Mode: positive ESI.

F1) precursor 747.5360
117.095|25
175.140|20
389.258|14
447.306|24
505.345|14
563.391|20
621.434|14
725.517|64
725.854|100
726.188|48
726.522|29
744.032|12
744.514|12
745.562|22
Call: Unknown. Observed at 9.3 min.

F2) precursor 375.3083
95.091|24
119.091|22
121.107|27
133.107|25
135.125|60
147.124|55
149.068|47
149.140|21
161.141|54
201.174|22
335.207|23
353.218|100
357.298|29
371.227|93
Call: Precursor loses H2O to 357.298. Low-mass fragments fit 149.140 C5H17N4O+, 147.124 C5H15N4O+. Observed at 7.1 min.

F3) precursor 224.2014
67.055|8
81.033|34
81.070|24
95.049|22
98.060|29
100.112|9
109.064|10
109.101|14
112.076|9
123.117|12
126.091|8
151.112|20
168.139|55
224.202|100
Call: Probably FA 10:2 amide of isobutylamine, C14H25NO, as [M+H]+. Estimated probability 0.77. Observed at 6.3 min.
Annotated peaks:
224.202 = C14H26NO+ precursor
168.139 = C10H18NO+ (loss of C4H8)
151.112 = C10H15O+ (loss of C4H11N)
126.091 = C7H12NO+ (loss of C7H14)
123.117 = C9H15+
112.076 = C6H10NO+
109.101 = C8H13+
109.064 = C7H9O+
100.112 = C6H14N+
98.060 = C5H8NO+
95.049 = C6H7O+
81.070 = C6H9+
81.033 = C5H5O+
67.055 = C5H7+

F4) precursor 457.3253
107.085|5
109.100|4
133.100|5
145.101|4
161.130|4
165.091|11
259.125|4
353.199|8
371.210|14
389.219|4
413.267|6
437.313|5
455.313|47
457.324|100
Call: Tentative formulas, best first: C24H45N2O6+ 0.09. Observed at 5.8 min.

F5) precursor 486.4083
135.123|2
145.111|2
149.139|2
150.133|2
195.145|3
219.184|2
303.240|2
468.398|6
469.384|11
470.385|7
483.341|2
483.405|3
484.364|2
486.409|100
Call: Precursor loses NH3 to 469.384, H2O to 468.398. Low-mass fragments fit 149.139 C5H17N4O+. Observed at 8.7 min.

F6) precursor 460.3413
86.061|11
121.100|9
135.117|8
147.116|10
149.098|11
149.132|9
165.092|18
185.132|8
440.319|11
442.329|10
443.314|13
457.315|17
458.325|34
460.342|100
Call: Precursor loses NH3 to 443.314, H2O to 442.329. Tentative formulas, best first: C28H46NO4+ 0.64. If C28H46NO4+: fragment formulas: 443.314 C28H43O4+, 442.329 C28H44NO3+, 185.132 C14H17+, 165.092 C10H13O2+, 149.132 C11H17+, 147.116 C11H15+, 135.117 C10H15+, 121.100 C9H13+, 86.061 C4H8NO+. Observed at 6.3 min.

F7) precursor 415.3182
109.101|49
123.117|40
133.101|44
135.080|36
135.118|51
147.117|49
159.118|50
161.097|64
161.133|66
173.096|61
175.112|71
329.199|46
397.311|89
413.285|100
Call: Precursor loses H2O to 397.311. Low-mass fragments fit 135.118 C10H15+, 123.117 C9H15+. Observed at 6.4 min.

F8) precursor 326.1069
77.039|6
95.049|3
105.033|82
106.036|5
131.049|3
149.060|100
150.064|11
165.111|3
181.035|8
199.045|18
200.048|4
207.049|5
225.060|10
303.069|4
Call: Unknown. Observed at 6.0 min.

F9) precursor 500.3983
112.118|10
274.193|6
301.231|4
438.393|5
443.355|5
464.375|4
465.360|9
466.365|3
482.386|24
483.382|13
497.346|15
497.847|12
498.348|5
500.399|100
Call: Precursor loses H2O to 482.386, H2O + NH3 to 465.360, 2 H2O to 464.375. Observed at 7.5 min.

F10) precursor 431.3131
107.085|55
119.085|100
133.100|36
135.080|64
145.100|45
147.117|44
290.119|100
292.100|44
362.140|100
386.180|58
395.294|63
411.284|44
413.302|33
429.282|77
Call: Best ion formula, uncertain: C27H43O4+. Estimated probability 0.80. Observed at 5.8 min.
Annotated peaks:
413.302 = C27H41O3+ (loss of H2O)
395.294 = C27H39O2+ (loss of 2 H2O)
147.117 = C11H15+
145.100 = C11H13+
135.080 = C9H11O+
133.100 = C10H13+
119.085 = C9H11+
107.085 = C8H11+

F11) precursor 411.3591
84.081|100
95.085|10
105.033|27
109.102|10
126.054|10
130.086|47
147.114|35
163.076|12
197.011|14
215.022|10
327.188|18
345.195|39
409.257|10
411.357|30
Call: Probably FA 18:1 amide of lysine, C24H46N2O3, as [M+H]+. Estimated probability 0.74. Observed at 6.6 min.
Annotated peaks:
411.357 = C24H47N2O3+ precursor
163.076 = C10H11O2+
147.114 = C6H15N2O2+
130.086 = C6H12NO2+
126.054 = C6H8NO2+
109.102 = C8H13+
105.033 = C7H5O+
95.085 = C7H11+
84.081 = C5H10N+

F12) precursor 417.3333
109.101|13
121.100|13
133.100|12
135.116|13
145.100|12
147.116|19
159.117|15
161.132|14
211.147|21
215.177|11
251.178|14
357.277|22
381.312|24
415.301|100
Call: Ion formula C27H45O3+; adduct and structure open. Likely class: Steroids and steroid derivatives. A better scan would help confirm this. Estimated probability 0.97. Observed at 5.5 min.
Annotated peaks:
381.312 = C27H41O+ (loss of 2 H2O)
357.277 = C24H37O2+ (loss of C3H8O)
215.177 = C16H23+
211.147 = C16H19+
161.132 = C12H17+
159.117 = C12H15+
147.116 = C11H15+
145.100 = C11H13+
135.116 = C10H15+
133.100 = C10H13+
121.100 = C9H13+
109.101 = C8H13+

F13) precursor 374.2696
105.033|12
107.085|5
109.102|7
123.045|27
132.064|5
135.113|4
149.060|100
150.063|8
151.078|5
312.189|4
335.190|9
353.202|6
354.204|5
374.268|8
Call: Best ion formula, uncertain: C23H36NO3+. A better scan would help confirm this. Estimated probability 0.76. Observed at 6.5 min.
Annotated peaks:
374.268 = C23H36NO3+ precursor
149.060 = C9H9O2+
132.064 = C5H10NO3+
123.045 = C7H7O2+
109.102 = C8H13+
107.085 = C8H11+
105.033 = C7H5O+

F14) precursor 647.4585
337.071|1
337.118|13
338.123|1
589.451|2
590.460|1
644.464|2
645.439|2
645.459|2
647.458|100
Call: Tentative formulas, best first: C35H68O8P+ 0.12. Observed at 7.9 min.

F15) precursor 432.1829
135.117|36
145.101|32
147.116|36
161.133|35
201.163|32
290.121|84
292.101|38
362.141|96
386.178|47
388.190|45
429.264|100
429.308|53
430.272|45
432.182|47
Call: Precursor loses CH2O2 to 386.178. Low-mass fragments fit 135.117 C10H15+. Observed at 5.8 min.

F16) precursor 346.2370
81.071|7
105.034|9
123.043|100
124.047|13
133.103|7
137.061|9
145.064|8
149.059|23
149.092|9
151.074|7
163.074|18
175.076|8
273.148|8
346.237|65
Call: Best ion formula, uncertain: C21H32NO3+. Estimated probability 0.76. Observed at 5.8 min.
Annotated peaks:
346.237 = C21H32NO3+ precursor
273.148 = C17H21O3+ (loss of C4H11N)
175.076 = C11H11O2+
163.074 = C10H11O2+
151.074 = C9H11O2+
149.059 = C9H9O2+
145.064 = C10H9O+
137.061 = C8H9O2+
123.043 = C7H7O2+
105.034 = C7H5O+
81.071 = C6H9+

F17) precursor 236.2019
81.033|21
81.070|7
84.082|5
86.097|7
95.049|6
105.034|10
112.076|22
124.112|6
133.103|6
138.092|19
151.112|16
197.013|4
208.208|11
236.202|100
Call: A weak lead: FA 10:2 amide of piperidine, C15H25NO, [M+H]+. Estimated probability 0.56. Observed at 6.6 min.
Annotated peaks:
236.202 = C15H26NO+ precursor
151.112 = C10H15O+ (loss of C5H11N)
138.092 = C8H12NO+ (loss of C7H14)
133.103 = C10H13+
124.112 = C8H14N+
112.076 = C6H10NO+
105.034 = C7H5O+
95.049 = C6H7O+
86.097 = C5H12N+
84.082 = C5H10N+
81.070 = C6H9+
81.033 = C5H5O+

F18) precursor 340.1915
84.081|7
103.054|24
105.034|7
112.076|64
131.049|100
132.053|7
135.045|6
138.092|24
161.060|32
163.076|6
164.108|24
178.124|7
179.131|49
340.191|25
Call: Low-mass fragments fit 84.081 C5H10N+. Tentative formulas, best first: C21H26NO3+ 0.27. Observed at 6.5 min.

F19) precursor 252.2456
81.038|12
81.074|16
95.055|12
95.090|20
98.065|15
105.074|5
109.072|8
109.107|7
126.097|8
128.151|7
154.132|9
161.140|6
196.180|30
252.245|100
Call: No annotation. Observed at 7.1 min.

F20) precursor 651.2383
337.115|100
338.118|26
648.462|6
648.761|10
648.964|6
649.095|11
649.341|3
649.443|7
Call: Tentative formulas, best first: C35H39O12+ 0.13. Observed at 9.2 min.

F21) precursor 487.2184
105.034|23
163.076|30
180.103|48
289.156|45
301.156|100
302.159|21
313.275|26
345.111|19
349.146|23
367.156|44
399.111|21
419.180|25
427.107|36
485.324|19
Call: Unknown. Observed at 6.7 min.

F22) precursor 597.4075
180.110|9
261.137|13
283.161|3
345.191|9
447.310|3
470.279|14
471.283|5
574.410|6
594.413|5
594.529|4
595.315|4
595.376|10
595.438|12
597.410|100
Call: Best ion formula, uncertain: C33H53N6O4+. Estimated probability 0.52. Observed at 8.6 min.
Annotated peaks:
597.410 = C33H53N6O4+ precursor
470.279 = C25H36N5O4+
345.191 = C18H25N4O3+
261.137 = C18H17N2+
Possible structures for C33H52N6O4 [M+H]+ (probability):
0.15 Cc1nccn1CCCCc1ccc(CC(=O)NC(CO)C(=O)NC(CCCCN)C(=O)NCCC2CCCCC2)cc1
0.85 not listed

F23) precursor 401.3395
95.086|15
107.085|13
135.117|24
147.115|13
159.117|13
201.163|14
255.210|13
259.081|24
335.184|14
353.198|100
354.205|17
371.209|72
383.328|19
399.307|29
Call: Ion formula C27H45O2+; adduct and structure open. This ion alone may not settle the call. Some main peaks are unassigned, so the spectrum may be mixed. Observed at 5.9 min.

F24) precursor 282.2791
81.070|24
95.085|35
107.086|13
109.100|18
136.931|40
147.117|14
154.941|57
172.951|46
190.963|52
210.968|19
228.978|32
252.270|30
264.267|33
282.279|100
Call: Ion formula C18H36NO+; adduct and structure open. Observed at 6.2 min.

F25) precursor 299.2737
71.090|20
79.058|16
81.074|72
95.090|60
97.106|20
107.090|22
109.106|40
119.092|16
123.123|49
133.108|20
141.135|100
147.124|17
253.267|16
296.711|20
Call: Precursor loses CH2O2 to 253.267. Observed at 7.3 min.

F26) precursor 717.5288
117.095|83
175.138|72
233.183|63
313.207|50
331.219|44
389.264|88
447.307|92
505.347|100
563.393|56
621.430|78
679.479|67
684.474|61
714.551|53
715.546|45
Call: Unassigned. Observed at 9.2 min.

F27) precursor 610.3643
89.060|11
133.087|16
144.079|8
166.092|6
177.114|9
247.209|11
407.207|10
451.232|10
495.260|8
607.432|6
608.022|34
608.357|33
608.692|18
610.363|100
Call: Best ion formula, uncertain: C33H48N5O6+. This ion alone may not settle the call. Estimated probability 0.66. Observed at 6.8 min.
Annotated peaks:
610.363 = C33H48N5O6+ precursor
407.207 = C23H27N4O3+
144.079 = C10H10N+

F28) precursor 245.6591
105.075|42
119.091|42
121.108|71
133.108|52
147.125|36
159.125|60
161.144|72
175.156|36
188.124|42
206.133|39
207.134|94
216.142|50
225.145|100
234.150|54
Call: No annotation. Observed at 7.1 min.

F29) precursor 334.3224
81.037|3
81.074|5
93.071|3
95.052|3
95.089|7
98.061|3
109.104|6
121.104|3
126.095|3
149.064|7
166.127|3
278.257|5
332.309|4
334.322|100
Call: Low-mass fragments fit 98.061 C5H8NO+, 93.071 C7H9+. Observed at 8.5 min.

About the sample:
Species: Homo sapiens
Mass spectrometer: impact
Material: Urine
Method: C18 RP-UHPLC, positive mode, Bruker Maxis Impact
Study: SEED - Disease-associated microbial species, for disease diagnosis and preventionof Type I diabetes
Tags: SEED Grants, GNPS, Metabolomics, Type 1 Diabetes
